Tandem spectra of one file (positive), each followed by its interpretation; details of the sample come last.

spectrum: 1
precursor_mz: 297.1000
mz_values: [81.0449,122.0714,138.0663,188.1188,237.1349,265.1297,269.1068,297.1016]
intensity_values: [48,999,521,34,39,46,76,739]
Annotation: Small ions: 138.0663 C6H8N3O+, 122.0714 C6H8N3+. Tentative formulas, best first: C12H14FN4O4+, score 0.30. Elutes at 0.7 min.

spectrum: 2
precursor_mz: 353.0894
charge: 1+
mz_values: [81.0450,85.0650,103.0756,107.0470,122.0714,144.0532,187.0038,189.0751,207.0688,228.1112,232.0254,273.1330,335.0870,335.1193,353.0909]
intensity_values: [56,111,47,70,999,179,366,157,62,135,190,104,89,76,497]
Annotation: Tentative composition C12H18N4NaO5S+. (p = 0.51). Elutes at 0.9 min.
Peak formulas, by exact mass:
m/z 81.0450 C4H5N2+
m/z 85.0650 C5H9O+
m/z 103.0756 C5H11O2+
m/z 107.0470 C5H8NaO+
m/z 122.0714 C6H8N3+
m/z 144.0532 C6H7N3Na+
m/z 207.0688 C8H15O4S+
m/z 228.1112 C11H15N3NaO+
m/z 232.0254 C6H11NNaO5S+
m/z 273.1330 C12H18N4NaO2+ (SO3 lost)
m/z 353.0909 precursor

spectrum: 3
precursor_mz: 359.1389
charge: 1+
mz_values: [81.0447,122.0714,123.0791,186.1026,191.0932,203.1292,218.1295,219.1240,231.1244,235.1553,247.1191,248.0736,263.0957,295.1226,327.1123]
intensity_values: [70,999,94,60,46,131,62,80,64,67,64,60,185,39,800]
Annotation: Losses from the precursor: CH4O to 327.1123. Small ions: 122.0714 C6H8N3+, 81.0447 C4H5N2+. Tentative formulas, best first: C14H23N4O5S+, score 0.18. Elutes at 1.9 min.

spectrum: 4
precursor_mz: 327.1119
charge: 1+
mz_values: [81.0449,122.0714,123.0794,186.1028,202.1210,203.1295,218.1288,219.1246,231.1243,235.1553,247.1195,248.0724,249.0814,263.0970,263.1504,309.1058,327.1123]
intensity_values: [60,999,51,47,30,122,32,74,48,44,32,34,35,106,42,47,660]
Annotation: Losses from the precursor: CH2O2 + H2O to 263.0970. Small ions: 122.0714 C6H8N3+, 81.0449 C4H5N2+. Tentative formulas, best first: C13H19N4O4S+, score 0.41. Elutes at 1.6 min.

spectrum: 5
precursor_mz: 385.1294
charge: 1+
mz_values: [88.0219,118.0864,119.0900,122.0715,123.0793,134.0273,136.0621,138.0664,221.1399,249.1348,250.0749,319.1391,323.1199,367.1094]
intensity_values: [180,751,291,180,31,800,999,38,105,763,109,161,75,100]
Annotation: [M+H]+ of C14H20N6O5S, probably S-adenosylhomocysteine, Nc1ncnc2c1ncn2C1OC(CSCCC(N)C(=O)O)C(O)C1O. Class: 5'-deoxyribonucleosides. (p = 0.86). Elutes at 0.9 min.
Structure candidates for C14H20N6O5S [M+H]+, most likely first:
86% S-adenosylhomocysteine, Nc1ncnc2c1ncn2C1OC(CSCCC(N)C(=O)O)C(O)C1O
8% Nc1ccnc2c1nnn2C1OC(CSCCC(N)C(=O)O)C(O)C1O
6% other
Peak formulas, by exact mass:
m/z 88.0219 C3H6NS+
m/z 118.0864 C5H12NO2+
m/z 122.0715 C6H8N3+
m/z 134.0273 C4H8NO2S+ from *SCCC(N)C(=O)O
m/z 136.0621 C5H6N5+ protonated adenine
m/z 221.1399 C11H17N4O+
m/z 249.1348 C12H17N4O2+

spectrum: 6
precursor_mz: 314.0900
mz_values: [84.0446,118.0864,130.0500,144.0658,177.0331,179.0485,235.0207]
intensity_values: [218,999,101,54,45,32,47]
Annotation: Small ions: 144.0658 C6H10NO3+, 130.0500 C5H8NO3+, 118.0864 C5H12NO2+, 84.0446 C4H6NO+. Possible markers: 84.0446 (glutamate or glutamine fragment). Elutes at 0.9 min.

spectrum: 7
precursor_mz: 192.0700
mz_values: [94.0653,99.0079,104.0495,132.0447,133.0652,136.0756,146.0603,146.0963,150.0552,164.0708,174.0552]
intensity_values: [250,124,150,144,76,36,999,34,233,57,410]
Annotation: Ion C7H14NO3S+, likely [M+H]+ of C7H13NO3S; structure open. Some main peaks are unassigned, so the spectrum may be mixed. Elutes at 1.5 min.

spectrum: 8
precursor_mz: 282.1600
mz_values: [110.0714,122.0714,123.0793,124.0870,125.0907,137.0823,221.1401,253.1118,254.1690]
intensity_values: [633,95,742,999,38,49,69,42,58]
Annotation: Tentative formulas, best first: C17H20N3O+, score 0.89. The first would be C17H19N3O as [M+H]+. Assuming C17H20N3O+: fragments: 124.0870 C6H10N3+, 122.0714 C6H8N3+, 110.0714 C5H8N3+. Elutes at 0.6 min.

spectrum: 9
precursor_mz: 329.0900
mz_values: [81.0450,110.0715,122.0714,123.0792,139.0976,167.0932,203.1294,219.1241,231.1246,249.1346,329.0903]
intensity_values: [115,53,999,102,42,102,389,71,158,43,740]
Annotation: Tentative composition C12H17N4O5S+. (p = 0.61). Elutes at 1.0 min.
Peak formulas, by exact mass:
m/z 81.0450 C4H5N2+
m/z 110.0715 C5H8N3+
m/z 122.0714 C6H8N3+
m/z 123.0792 C6H9N3+•
m/z 139.0976 C6H11N4+
m/z 167.0932 C7H11N4O+
m/z 203.1294 C11H15N4+
m/z 219.1241 C11H15N4O+
m/z 231.1246 C12H15N4O+ (H2O4S lost)
m/z 249.1346 C12H17N4O2+ (SO3 lost)
m/z 329.0903 precursor

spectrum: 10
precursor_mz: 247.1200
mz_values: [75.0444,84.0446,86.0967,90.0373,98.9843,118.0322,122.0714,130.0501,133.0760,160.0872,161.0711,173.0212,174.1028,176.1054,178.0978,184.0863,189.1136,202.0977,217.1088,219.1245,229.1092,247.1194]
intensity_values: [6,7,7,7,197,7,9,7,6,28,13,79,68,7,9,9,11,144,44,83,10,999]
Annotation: Losses from the precursor: CO to 219.1245, CH2O to 217.1088, CH3NO to 202.0977. Small ions: 174.1028 C10H12N3+, 160.0872 C9H10N3+. Elutes at 0.6 min.

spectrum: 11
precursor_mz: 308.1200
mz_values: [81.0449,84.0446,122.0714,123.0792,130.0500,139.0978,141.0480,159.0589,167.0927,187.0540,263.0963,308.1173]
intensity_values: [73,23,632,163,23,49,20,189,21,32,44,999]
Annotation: Small ions: 122.0714 C6H8N3+, 81.0449 C4H5N2+. Elutes at 0.7 min.

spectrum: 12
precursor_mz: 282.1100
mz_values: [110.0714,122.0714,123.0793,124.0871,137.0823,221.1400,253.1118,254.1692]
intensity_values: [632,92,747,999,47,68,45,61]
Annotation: Small ions: 124.0871 C6H10N3+, 122.0714 C6H8N3+, 110.0714 C5H8N3+. Possible markers: 110.0714 (histidine immonium). Tentative formulas, best first: C13H20N3S2+, score 0.10. Elutes at 0.6 min.

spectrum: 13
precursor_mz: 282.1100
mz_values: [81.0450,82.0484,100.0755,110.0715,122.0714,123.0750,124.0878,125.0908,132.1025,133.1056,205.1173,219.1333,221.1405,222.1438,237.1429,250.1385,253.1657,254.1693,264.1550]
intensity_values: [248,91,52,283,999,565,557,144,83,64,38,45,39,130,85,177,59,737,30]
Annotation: Small ions: 132.1025 C6H14NO2+, 122.0714 C6H8N3+, 110.0715 C5H8N3+, 81.0450 C4H5N2+. Possible markers: 110.0715 (histidine immonium). Elutes at 1.6 min.

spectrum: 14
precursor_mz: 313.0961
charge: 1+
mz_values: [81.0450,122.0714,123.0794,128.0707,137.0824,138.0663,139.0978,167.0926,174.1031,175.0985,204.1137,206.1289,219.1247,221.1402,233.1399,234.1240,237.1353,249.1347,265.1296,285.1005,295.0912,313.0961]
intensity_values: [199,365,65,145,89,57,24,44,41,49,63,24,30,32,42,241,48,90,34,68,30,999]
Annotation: Losses from the precursor: CO to 285.1005, SO3 to 233.1399. Small ions: 139.0978 C6H11N4+, 138.0663 C6H8N3O+, 137.0824 C6H9N4+, 128.0707 C6H10NO2+, 122.0714 C6H8N3+, 81.0450 C4H5N2+. Tentative formulas, best first: C12H17N4O4S+, score 0.11. Elutes at 1.8 min.

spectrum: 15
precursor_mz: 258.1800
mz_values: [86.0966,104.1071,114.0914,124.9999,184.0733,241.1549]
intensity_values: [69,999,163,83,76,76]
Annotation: Ion C12H24N3O3+, likely [M+H]+ of C12H23N3O3; structure open. This scan alone may not settle the call. (p = 0.75). Elutes at 0.7 min.
Structure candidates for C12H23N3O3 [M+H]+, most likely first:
13% NC(=O)CCCCCNC(=O)CCCCC(N)=O (in silico)
87% other
Peak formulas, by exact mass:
m/z 86.0966 C5H12N+
m/z 104.1071 C5H14NO+
m/z 114.0914 C6H12NO+
m/z 241.1549 C12H21N2O3+ (NH3 lost)

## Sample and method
Source: Pseudo-nitzschia delicatissima
Acquired on: Q-Exactive
Extract: unfiltered
Material: culture dissolved organic matter
Data set: Pseudonitzschia Metabolomes
Repository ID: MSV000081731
